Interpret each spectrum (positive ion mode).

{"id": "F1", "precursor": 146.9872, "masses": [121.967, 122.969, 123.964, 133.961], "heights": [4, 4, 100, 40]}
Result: Likely inorganic or metal-containing ion. Estimated probability 0.80. It comes off at 10.3 min.

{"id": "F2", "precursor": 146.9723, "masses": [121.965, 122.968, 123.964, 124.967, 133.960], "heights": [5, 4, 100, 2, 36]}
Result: Likely inorganic or metal-containing ion. Estimated probability 0.80. It comes off at 10.3 min.

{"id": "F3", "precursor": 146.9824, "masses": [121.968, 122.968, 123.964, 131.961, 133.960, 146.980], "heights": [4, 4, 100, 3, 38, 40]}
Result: Likely inorganic or metal-containing ion. Estimated probability 0.80. It comes off at 10.4 min.

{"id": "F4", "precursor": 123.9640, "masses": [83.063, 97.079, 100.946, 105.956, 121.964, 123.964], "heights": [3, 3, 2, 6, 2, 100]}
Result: Likely inorganic or metal-containing ion. This scan alone may not settle the call. Estimated probability 0.55. It comes off at 10.4 min.

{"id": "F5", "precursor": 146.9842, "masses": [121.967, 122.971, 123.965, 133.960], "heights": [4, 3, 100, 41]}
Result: Likely inorganic or metal-containing ion. Estimated probability 0.80. It comes off at 10.4 min.

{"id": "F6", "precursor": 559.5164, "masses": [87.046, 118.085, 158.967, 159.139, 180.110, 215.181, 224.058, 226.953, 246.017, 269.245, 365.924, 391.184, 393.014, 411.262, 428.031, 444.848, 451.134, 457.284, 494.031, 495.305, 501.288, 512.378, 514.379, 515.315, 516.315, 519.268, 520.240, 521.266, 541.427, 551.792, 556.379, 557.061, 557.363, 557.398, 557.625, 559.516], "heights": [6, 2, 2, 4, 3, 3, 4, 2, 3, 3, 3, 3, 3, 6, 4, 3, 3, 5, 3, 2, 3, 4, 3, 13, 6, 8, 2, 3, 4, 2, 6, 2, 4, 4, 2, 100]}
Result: Best ion formula, uncertain: C34H68N2NaO2+. Another ion of the same compound would help confirm this. It comes off at 10.4 min.

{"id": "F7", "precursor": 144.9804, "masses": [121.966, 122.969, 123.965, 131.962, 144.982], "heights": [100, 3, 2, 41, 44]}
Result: Likely inorganic or metal-containing ion. Estimated probability 0.80. It comes off at 10.4 min.

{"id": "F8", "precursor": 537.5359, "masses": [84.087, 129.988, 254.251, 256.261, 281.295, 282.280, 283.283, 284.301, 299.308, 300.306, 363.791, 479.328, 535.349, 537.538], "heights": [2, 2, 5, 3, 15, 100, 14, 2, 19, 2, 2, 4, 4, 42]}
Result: C34H69N2O2+; most likely C34H68N2O2 as [M+H]+. No structure assigned. This scan alone may not settle the call. Estimated probability 0.93. It comes off at 10.5 min.
Fragment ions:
  m/z 281.295 C18H37N2+
  m/z 282.280 C18H36NO+
  m/z 537.538 C34H69N2O2+ (precursor)
Candidates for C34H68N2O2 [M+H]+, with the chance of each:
  N-[2-(hexadecanoylamino)ethyl]hexadecanamide, CCCCCCCCCCCCCCCC(=O)NCCNC(=O)CCCCCCCCCCCCCCC (0.45)
  other (0.55)

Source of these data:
Species: Homo sapiens
Acquired on: maXis
Study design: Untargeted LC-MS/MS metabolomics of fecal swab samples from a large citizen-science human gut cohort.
Material: feces
Extract: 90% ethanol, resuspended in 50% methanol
Clinical group: unhealthy (not otherwise specified)
Study: AmericanGut3K dataset
